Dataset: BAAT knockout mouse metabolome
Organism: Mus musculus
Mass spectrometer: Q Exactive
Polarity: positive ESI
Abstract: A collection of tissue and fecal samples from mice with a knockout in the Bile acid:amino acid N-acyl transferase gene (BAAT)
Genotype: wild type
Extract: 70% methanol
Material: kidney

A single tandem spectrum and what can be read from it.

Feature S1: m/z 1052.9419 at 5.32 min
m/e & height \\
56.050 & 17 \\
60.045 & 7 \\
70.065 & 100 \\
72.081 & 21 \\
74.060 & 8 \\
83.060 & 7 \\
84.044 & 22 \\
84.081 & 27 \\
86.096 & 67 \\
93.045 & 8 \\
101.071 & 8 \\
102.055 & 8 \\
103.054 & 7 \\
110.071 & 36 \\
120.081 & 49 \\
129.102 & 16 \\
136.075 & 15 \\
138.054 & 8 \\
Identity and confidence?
By mass alone: 136.075 C8H10NO+, 129.102 C6H13N2O+, 120.081 C8H10N+, 110.071 C5H8N3+, 103.054 C8H7+, 102.055 C4H8NO2+, 101.071 C4H9N2O+, 93.045 C5H5N2+, 86.096 C5H12N+, 84.081 C5H10N+, 84.044 C4H6NO+, 83.060 C4H7N2+, 74.060 C3H8NO+, 72.081 C4H10N+, 70.065 C4H8N+, 60.045 C2H6NO+, 56.050 C3H6N+. Often a marker: 136.075 (tyrosine immonium), 120.081 (phenylalanine immonium), 110.071 (histidine immonium); isomers are possible.
